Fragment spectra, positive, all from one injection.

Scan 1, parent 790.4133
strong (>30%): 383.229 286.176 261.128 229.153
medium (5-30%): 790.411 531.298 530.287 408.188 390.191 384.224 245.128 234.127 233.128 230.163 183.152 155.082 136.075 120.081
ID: Tentatively CCC(C)C(NC(=O)C1CCCN1C(=O)CNC(=O)C1CCCN1C(=O)C(Cc1ccccc1)NC(=O)C1CCCN1C(=O)C(N)Cc1ccc(O)cc1)C(=O)O or a related isomer (C41H55N7O9, [M+H]+). RT 2.9 min.
Annotated peaks: 790.411 precursor | 245.128 C14H17N2O2+ | 234.127 C17H16N+ | 233.128 C13H17N2O2+ | 229.153 C11H21N2O3+ | 155.082 C7H11N2O2+ | 136.075 C8H10NO+ | 120.081 C8H10N+
Possible structures for C41H55N7O9 [M+H]+ (probability): CCC(C)C(NC(=O)C1CCCN1C(=O)CNC(=O)C1CCCN1C(=O)C(Cc1ccccc1)NC(=O)C1CCCN1C(=O)C(N)Cc1ccc(O)cc1)C(=O)O: 0.67 | not listed: 0.33

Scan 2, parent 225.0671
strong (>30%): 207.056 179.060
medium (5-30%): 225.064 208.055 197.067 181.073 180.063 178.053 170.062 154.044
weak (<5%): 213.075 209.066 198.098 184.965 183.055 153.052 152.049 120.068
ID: C13H8N2O2, seen as [M+H]+; assigned to phenazine-1-carboxylic acid, O=C(O)c1cccc2nc3ccccc3nc12. This scan alone may not settle the call. RT 3.0 min.
Annotated peaks: 225.064 precursor | 207.056 C13H7N2O+ (H2O lost) | 179.060 C12H7N2+ (CH2O2 lost) | 170.062 C11H8NO+ (C2HNO lost)
Possible structures for C13H8N2O2 [M+H]+ (probability): phenazine-1-carboxylic acid, O=C(O)c1cccc2nc3ccccc3nc12: 0.93 | not listed: 0.07

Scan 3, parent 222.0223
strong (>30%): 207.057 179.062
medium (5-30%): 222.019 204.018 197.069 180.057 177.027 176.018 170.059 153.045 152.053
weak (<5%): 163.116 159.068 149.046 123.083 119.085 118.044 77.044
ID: Likely metal adduct ion. This scan alone may not settle the call. RT 3.3 min.

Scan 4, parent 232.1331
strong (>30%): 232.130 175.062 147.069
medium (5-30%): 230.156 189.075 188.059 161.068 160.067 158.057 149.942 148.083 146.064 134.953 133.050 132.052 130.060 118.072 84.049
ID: Likely formula C14H17NO2 ([M+H]+, ion C14H18NO2+). RT 3.4 min.

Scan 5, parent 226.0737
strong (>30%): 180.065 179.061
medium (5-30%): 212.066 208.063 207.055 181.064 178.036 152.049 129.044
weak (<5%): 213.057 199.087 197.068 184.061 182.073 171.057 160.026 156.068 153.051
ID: Likely calcium adduct ion: CaC6H18O6+. This scan alone may not settle the call. RT 3.6 min.

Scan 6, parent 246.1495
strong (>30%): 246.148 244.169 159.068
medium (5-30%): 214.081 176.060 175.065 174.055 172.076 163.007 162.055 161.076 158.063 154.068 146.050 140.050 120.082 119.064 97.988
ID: Likely formula C15H19NO2 ([M+H]+, ion C15H20NO2+). This scan alone may not settle the call. RT 3.6 min.
Annotated peaks: 246.148 precursor | 174.055 C10H8NO2+ (C5H12 lost) | 172.076 C11H10NO+ (C4H10O lost) | 162.055 C9H8NO2+ (C6H12 lost) | 120.082 C8H10N+ (C7H10O2 lost)
Possible structures for C15H19NO2 [M+H]+ (probability): 2-hexyl-1-hydroxyquinolin-4-one, CCCCCCc1cc(=O)c2ccccc2n1O: 0.12 | 2-(4-ethoxybutyl)-1H-quinolin-4-one, CCOCCCCc1cc(=O)c2ccccc2[nH]1: 0.05 | not listed: 0.83

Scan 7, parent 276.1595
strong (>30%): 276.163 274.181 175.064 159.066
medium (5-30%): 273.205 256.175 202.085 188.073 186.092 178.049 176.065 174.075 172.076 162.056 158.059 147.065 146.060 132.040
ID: Likely formula C16H21NO3 ([M+H]+, ion C16H22NO3+). RT 4.1 min.

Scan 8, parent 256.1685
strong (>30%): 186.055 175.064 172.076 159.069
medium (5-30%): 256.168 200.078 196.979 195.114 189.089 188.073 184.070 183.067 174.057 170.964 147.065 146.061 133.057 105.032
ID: Ion formula C17H22NO+; adduct and structure open. Possibly formed in the source. Some main peaks are unassigned, so the spectrum may be mixed. RT 4.1 min.

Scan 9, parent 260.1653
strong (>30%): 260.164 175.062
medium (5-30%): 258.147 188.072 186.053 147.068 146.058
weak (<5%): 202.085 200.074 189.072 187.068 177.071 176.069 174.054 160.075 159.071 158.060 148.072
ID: Likely formula C16H21NO2 ([M+H]+, ion C16H22NO2+). RT 4.3 min.
Annotated peaks: 260.164 precursor | 202.085 C12H12NO2+ (C4H10 lost) | 188.072 C11H10NO2+ (C5H12 lost) | 176.069 C10H10NO2+ (C6H12 lost) | 174.054 C10H8NO2+ (C6H14 lost) | 146.058 C9H8NO+ (C7H14O lost)
Possible structures for C16H21NO2 [M+H]+ (probability): 2-heptyl-3-hydroxy-4(1H)-Quinolone, CCCCCCCc1nc2ccccc2c(O)c1O: 0.39 | not listed: 0.61

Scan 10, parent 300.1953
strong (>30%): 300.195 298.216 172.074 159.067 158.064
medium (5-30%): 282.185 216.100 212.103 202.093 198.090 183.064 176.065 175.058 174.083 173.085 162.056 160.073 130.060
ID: Likely formula C19H25NO2 ([M+H]+, ion C19H26NO2+). Some main peaks are unassigned, so the spectrum may be mixed. RT 4.4 min.

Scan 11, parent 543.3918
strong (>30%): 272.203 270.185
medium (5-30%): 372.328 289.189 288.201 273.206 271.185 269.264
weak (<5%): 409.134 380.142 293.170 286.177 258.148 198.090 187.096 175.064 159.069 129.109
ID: Best ion formula, uncertain: C36H51N2O2+. RT 4.5 min.
Annotated peaks: 372.328 C25H42NO+ (C11H9NO lost) | 289.189 C17H25N2O2+ | 286.177 C18H24NO2+ | 272.203 C18H26NO+ | 270.185 C18H24NO+

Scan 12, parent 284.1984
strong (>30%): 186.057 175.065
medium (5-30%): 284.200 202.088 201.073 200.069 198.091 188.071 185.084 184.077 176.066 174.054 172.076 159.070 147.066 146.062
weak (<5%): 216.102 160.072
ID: Best ion formula, uncertain: C19H26NO+. Some main peaks are unassigned, so the spectrum may be mixed. RT 4.6 min.

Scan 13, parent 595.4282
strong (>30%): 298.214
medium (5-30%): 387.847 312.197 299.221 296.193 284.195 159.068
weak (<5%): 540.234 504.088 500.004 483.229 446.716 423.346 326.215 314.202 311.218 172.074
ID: Likely formula C20H27NO ([2M+H]+, ion C40H55N2O2+). Another ion of the same compound would help confirm this. RT 4.7 min.
Annotated peaks: 312.197 C20H26NO2+ | 298.214 C20H28NO+

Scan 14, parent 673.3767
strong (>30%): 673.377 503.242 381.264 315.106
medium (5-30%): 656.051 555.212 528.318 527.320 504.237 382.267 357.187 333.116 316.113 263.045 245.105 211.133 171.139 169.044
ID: Tentatively Rha-Rha-C10-C10, CCCCCCCC(CC(=O)O)OC(=O)CC(CCCCCCC)OC1OC(C)C(O)C(O)C1OC1OC(C)C(O)C(O)C1O or a related isomer (C32H58O13, [M+Na]+). Class: Fatty Acyls. RT 4.9 min.
Annotated peaks: 673.377 precursor | 527.320 C26H48NaO9+ (C6H10O4 lost) | 503.242 C22H40NaO11+ (C10H18O2 lost) | 245.105 C11H17O6+ | 211.133 C12H19O3+ | 171.139 C10H19O2+
Possible structures for C32H58O13 [M+Na]+ (probability): Rha-Rha-C10-C10, CCCCCCCC(CC(=O)O)OC(=O)CC(CCCCCCC)OC1OC(C)C(O)C(O)C1OC1OC(C)C(O)C(O)C1O: 0.63 | CCCCCCCC(CC(=O)O)OC(=O)CC(CCCCCCC)OC1OC(C)C(O)C(OC2OC(C)C(O)C(O)C2O)C1O: 0.06 | CCCCCCCC(CC(=O)O)OC(=O)CC(CCCCCCC)OC1(OC2OC(C)C(O)C(O)C2O)COC(C)C(O)C1O: 0.05 | CCCCCC(C)C(CC(=O)O)OC(=O)CC(OC1OC(C)C(O)C(O)C1OC1OC(C)C(O)C(O)C1O)C(C)CCCCC: 0.04 | not listed: 0.22

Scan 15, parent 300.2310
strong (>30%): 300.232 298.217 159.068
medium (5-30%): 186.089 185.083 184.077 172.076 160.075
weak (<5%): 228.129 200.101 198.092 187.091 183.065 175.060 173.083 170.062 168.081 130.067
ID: Ion formula C20H30NO+; adduct and structure open. RT 4.9 min.

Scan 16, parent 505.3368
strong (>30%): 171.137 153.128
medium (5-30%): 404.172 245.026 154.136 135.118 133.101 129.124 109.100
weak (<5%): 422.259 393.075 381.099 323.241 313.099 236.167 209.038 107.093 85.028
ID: Likely Rha-C10-C10, CCCCCCCC(CC(=O)O)OC(=O)CC(CCCCCCC)OC1OC(C)C(O)C(O)C1O or a close isomer (C26H48O9, [M+H]+). Class: Fatty Acyls. RT 4.9 min.
Annotated peaks: 171.137 C10H19O2+ | 153.128 C10H17O+ | 135.118 C10H15+ | 133.101 C10H13+ | 109.100 C8H13+ | 85.028 C4H5O2+
Possible structures for C26H48O9 [M+H]+ (probability): Rha-C10-C10, CCCCCCCC(CC(=O)O)OC(=O)CC(CCCCCCC)OC1OC(C)C(O)C(O)C1O: 0.79 | not listed: 0.21

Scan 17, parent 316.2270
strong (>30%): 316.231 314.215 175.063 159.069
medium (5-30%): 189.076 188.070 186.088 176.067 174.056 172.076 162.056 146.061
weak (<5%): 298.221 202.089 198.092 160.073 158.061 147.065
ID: Likely formula C20H29NO2 ([M+H]+, ion C20H30NO2+). Class: Quinolines and derivatives. RT 5.0 min.
Annotated peaks: 316.231 precursor | 188.070 C11H10NO2+ (C9H20 lost) | 174.056 C10H8NO2+ (C10H22 lost) | 172.076 C11H10NO+ (C9H20O lost) | 162.056 C9H8NO2+ (C11H22 lost) | 146.061 C9H8NO+ (C11H22O lost)
Possible structures for C20H29NO2 [M+H]+ (probability): 1-hydroxy-2-undecylquinolin-4-one, CCCCCCCCCCCc1cc(=O)c2ccccc2n1O: 0.50 | 3-hydroxy-2-undecyl-1H-quinolin-4-one, CCCCCCCCCCCc1[nH]c2ccccc2c(=O)c1O: 0.07 | 2-decyl-1-hydroxy-3-methylquinolin-4-one, CCCCCCCCCCc1c(C)c(=O)c2ccccc2n1O: 0.04 | not listed: 0.39

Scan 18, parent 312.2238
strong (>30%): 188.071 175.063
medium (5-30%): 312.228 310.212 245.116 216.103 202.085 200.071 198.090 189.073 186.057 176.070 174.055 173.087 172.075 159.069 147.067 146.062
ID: Likely calcium adduct ion: CaC16H34NO2+. RT 5.0 min.

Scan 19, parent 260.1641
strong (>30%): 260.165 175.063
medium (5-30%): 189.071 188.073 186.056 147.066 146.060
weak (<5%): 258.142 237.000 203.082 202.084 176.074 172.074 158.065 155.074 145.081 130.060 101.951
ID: Likely formula C16H21NO2 ([M+H]+, ion C16H22NO2+). RT 5.0 min.
Annotated peaks: 260.165 precursor | 188.073 C11H10NO2+ (C5H12 lost) | 172.074 C11H10NO+ (C5H12O lost) | 146.060 C9H8NO+ (C7H14O lost)
Possible structures for C16H21NO2 [M+H]+ (probability): 2-heptyl-3-hydroxy-4(1H)-Quinolone, CCCCCCCc1nc2ccccc2c(O)c1O: 0.36 | not listed: 0.64

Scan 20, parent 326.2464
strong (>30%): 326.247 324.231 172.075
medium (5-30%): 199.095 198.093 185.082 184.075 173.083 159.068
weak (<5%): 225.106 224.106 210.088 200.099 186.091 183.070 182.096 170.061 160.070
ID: Likely formula C22H31NO ([M+H]+, ion C22H32NO+). Class: Quinolines and derivatives. RT 5.1 min.
Annotated peaks: 326.247 precursor | 198.093 C13H12NO+ (C9H20 lost) | 186.091 C12H12NO+ (C10H20 lost) | 184.075 C12H10NO+ (C10H22 lost) | 182.096 C13H12N+ (C9H20O lost) | 172.075 C11H10NO+ (C11H22 lost) | 170.061 C11H8NO+ (C11H24 lost)
Possible structures for C22H31NO [M+H]+ (probability): 2-[(E)-tridec-4-enyl]-1H-quinolin-4-one, CCCCCCCCC=CCCCc1cc(=O)c2ccccc2[nH]1: 0.30 | 3-[(E)-dodec-1-enyl]-2-methyl-1H-quinolin-4-one, CCCCCCCCCCC=Cc1c(C)[nH]c2ccccc2c1=O: 0.05 | not listed: 0.65

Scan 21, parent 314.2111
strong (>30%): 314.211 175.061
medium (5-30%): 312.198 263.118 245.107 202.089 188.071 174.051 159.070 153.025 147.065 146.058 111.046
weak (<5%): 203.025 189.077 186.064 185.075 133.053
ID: Likely formula C20H27NO2 ([M+H]+, ion C20H28NO2+). Class: Quinolines and derivatives. RT 5.2 min.
Annotated peaks: 314.211 precursor | 188.071 C11H10NO2+ (C9H18 lost)
Possible structures for C20H27NO2 [M+H]+ (probability): 1-hydroxy-2-[(Z)-undec-4-enyl]quinolin-4-one, CCCCCCC=CCCCc1cc(=O)c2ccccc2n1O: 0.38 | 1-methoxy-3-methyl-2-[(E)-non-2-enyl]quinolin-4-one, CCCCCCC=CCc1c(C)c(=O)c2ccccc2n1OC: 0.05 | not listed: 0.57

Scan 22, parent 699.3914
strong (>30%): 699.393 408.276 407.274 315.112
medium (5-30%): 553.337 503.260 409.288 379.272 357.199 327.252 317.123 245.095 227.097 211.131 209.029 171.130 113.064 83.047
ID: Likely formula C34H60O13 ([M+Na]+, ion C34H60NaO13+). Class: Fatty Acyls. This scan alone may not settle the call. RT 5.2 min.
Annotated peaks: 699.393 precursor | 409.288 C22H42NaO5+ | 407.274 C22H40NaO5+ | 379.272 C19H39O7+ | 83.047 C3H8NaO+
Possible structures for C34H60O13 [M+Na]+ (probability): CCCCCCCC=CC(CC(=O)O)OC(=O)CC(CCCCCCC)OC1OC(C)C(O)C(O)C1OC1OC(C)C(O)C(O)C1O (in silico): 0.10 | not listed: 0.90

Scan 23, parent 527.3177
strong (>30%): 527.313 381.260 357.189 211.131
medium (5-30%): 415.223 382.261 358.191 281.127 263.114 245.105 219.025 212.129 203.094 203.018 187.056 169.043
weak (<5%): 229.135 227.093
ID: Likely Rha-C10-C10, CCCCCCCC(CC(=O)O)OC(=O)CC(CCCCCCC)OC1OC(C)C(O)C(O)C1O or a close isomer (C26H48O9, [M+Na]+). RT 5.2 min.
Annotated peaks: 527.313 precursor | 381.260 C20H38NaO5+ (C6H10O4 lost) | 263.114 C11H19O7+ | 227.093 C11H15O5+
Possible structures for C26H48O9 [M+Na]+ (probability): Rha-C10-C10, CCCCCCCC(CC(=O)O)OC(=O)CC(CCCCCCC)OC1OC(C)C(O)C(O)C1O: 0.77 | not listed: 0.23

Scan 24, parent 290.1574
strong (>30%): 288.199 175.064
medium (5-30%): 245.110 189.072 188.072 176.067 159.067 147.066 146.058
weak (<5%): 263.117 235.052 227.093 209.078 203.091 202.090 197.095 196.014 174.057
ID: Likely calcium adduct ion: CaC13H29NOCl+. RT 5.2 min.

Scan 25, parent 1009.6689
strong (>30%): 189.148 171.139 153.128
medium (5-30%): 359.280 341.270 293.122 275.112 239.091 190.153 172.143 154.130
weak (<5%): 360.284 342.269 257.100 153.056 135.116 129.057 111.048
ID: Best ion formula, uncertain: C52H97O18+. RT 5.3 min.
Annotated peaks: 359.280 C20H39O5+ | 341.270 C20H37O4+ | 293.122 C12H21O8+ | 275.112 C12H19O7+ | 257.100 C12H17O6+ | 239.091 C12H15O5+ | 189.148 C10H21O3+ | 171.139 C10H19O2+ | 153.128 C10H17O+ | 135.116 C10H15+
Possible structures for C26H48O9 [2M+H]+ (probability): Rha-C10-C10, CCCCCCCC(CC(=O)O)OC(=O)CC(CCCCCCC)OC1OC(C)C(O)C(O)C1O: 0.30 | not listed: 0.70

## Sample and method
Species: Pseudomonas aeruginosa
Acquired on: microTOF LC
Strain: PA14
Extract: ethyl acetate/methanol
Genotype: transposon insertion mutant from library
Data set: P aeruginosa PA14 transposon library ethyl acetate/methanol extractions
